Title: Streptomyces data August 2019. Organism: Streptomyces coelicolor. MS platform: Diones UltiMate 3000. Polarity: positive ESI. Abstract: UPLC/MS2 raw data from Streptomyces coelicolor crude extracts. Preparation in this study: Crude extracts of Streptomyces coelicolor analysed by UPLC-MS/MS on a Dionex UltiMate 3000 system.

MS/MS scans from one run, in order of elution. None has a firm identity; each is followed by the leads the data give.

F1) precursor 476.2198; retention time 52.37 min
118.0657 0.15 = C8H8N+ / 130.0653 0.89 = C9H8N+ / 131.8829 0.07 / 144.0711 0.11 / 144.0805 0.45 = C10H10N+ / 165.1010 0.08 / 172.0756 1.00 = C11H10NO+ / 180.9535 0.07 / 190.0862 0.66 = C11H12NO2+ / 211.8276 0.07 / 258.7776 0.08 / 287.1389 0.28 = C16H19N2O3+
-> Ion formula probably C27H30N3O5+.

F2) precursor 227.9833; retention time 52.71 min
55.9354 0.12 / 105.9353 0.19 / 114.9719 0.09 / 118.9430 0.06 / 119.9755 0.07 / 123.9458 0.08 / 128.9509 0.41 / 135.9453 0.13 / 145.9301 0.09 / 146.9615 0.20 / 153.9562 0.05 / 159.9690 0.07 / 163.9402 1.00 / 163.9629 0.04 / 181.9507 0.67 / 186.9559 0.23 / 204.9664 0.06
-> Reads as inorganic or metal-containing ion.

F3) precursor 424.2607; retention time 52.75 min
63.0222 0.05 = C5H3+ / 159.8185 0.06 / 316.1914 0.13 = C19H26NO3+ / 392.2329 0.27 = C24H30N3O2+ loss of CH4O / 424.2600 1.00 = C25H34N3O3+ precursor
-> Likely formula C25H33N3O3 ([M+H]+, ion C25H34N3O3+).

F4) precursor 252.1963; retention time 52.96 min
70.0659 0.05 = C4H8N+ / 81.0704 0.05 = C6H9+ / 86.0972 0.47 = C5H12N+ / 95.0863 0.04 = C7H11+ / 98.0605 0.09 = C5H8NO+ / 123.1172 0.06 = C9H15+ / 133.1011 0.06 = C10H13+ / 147.1158 0.04 / 189.1638 0.13 = C14H21+ loss of CH5NO2 / 207.1737 0.15 = C14H23O+ loss of CH3NO / 211.1441 1.00 / 235.1691 0.57 = C15H23O2+ loss of NH3 / 252.1953 0.07 = C15H26NO2+ precursor
-> The ion is C15H26NO2+.

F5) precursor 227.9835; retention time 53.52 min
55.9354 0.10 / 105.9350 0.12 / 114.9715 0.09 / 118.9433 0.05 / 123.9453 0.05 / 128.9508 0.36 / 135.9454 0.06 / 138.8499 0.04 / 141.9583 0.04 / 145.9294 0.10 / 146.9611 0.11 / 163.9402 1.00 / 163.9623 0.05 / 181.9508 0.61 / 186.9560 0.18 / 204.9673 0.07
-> Reads as inorganic or metal-containing ion.

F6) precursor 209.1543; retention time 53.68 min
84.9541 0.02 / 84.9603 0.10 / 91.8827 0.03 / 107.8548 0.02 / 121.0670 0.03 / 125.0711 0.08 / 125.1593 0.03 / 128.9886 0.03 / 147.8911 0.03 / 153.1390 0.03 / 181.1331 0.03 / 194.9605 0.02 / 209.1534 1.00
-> The ion is C13H21O2+. May be an in-source fragment.

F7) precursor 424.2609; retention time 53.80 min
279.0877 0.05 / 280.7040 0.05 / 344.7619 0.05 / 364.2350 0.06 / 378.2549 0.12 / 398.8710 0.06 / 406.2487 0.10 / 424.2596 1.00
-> Likely formula C25H33N3O3 ([M+H]+, ion C25H34N3O3+).

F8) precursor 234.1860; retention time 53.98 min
55.0552 0.07 = C4H7+ / 164.1074 0.14 = C10H14NO+ loss of C5H10 / 178.1225 0.25 = C11H16NO+ loss of C4H8 / 180.9256 0.07 / 200.9906 0.07 / 234.1849 1.00 = C15H24NO+ precursor
-> Likely formula C15H23NO ([M+H]+, ion C15H24NO+).
Ranked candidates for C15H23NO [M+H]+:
- N-[3-(2,2-dimethylpropyl)-2,4-dimethylphenyl]acetamide, CC(=O)Nc1ccc(C)c(CC(C)(C)C)c1C 0.26
- 3-methoxy-5,5,8,8-tetramethyl-6,7-dihydronaphthalen-2-amine, COc1cc2c(cc1N)C(C)(C)CCC2(C)C 0.05
- N-ethyl-2,2,4,6,7-pentamethyl-3H-1-benzofuran-5-amine, CCNc1c(C)c(C)c2c(c1C)CC(C)(C)O2 0.03
- none of these 0.66

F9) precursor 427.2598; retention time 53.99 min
83.0862 0.05 = C6H11+ / 95.0861 0.09 = C7H11+ / 109.1015 0.07 = C8H13+ / 123.1170 0.04 = C9H15+ / 175.0865 1.00 = C10H11N2O+ / 197.1901 0.04 = C13H25O+ / 203.0816 0.05 = C11H11N2O2+ / 367.2381 0.05 = C23H31N2O2+ loss of C2H4O2 / 399.2636 0.10 = C24H35N2O3+ loss of CO / 427.2595 0.25 = C25H35N2O4+ precursor
-> Ion formula probably C25H35N2O4+. A better scan would help confirm this.
Ranked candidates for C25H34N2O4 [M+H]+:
- CCCCCCCCCCCC1=C(O)C(=O)C=C(Nc2ccc(NC(C)=O)cc2)C1=O 0.26
- none of these 0.74

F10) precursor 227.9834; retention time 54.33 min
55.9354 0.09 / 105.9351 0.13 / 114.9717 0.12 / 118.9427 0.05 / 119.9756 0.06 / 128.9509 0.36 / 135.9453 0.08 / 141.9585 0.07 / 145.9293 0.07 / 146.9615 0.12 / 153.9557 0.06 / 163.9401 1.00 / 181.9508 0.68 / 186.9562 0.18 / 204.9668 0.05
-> Reads as inorganic or metal-containing ion.

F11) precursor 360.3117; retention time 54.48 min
52.8967 0.04 / 54.8933 0.05 / 88.0768 0.10 = C4H10NO+ / 205.0602 0.06 / 248.8717 0.07 / 256.2630 0.80 = C16H34NO+ / 342.2997 0.09 = C20H40NO3+ loss of H2O / 360.3100 1.00 = C20H42NO4+ precursor
-> Ion formula probably C20H42NO4+.
Ranked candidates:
- 2-[bis(2-hydroxyethyl)-tetradecylazaniumyl]acetate, CCCCCCCCCCCCCC[N+](CCO)(CCO)CC(=O)[O-] as [M+H]+ 0.19
- 2-[dodecyl-bis(3-hydroxypropyl)azaniumyl]acetate, CCCCCCCCCCCC[N+](CCCO)(CCCO)CC(=O)[O-] as [M+H]+ 0.09
- Eicosanedioic acid, O=C(O)CCCCCCCCCCCCCCCCCCC(=O)O as [M+NH4]+ 0.04
- none of these 0.68

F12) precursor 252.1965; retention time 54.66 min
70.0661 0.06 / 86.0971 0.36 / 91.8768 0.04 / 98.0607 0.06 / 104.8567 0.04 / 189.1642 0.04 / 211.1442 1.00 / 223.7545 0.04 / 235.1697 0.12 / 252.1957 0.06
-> The ion is C15H26NO2+. A better scan would help confirm this. Much of the strong signal is not assigned to this ion.

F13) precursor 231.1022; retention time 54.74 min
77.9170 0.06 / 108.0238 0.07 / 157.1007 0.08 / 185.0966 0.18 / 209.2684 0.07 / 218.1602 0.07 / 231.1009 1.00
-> The ion is C14H15O3+.

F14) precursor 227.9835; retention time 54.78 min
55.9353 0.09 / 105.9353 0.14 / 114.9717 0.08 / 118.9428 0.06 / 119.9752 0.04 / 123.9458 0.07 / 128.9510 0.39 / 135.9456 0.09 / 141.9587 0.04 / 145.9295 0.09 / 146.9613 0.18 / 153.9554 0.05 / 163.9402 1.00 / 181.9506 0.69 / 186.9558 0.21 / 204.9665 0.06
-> Reads as inorganic or metal-containing ion.

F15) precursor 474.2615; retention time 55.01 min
192.0661 0.06 = C10H10NO3+ / 253.2581 0.05 / 275.0406 0.04 / 289.7343 0.06 / 357.2193 0.07 / 375.2286 0.21 = C21H31N2O4+ loss of C4H5NO2 / 411.2267 0.07 / 439.2234 0.39 = C25H31N2O5+ loss of H2O + NH3 / 457.2333 1.00 = C25H33N2O6+ loss of NH3
-> Ion formula probably C25H36N3O6+.
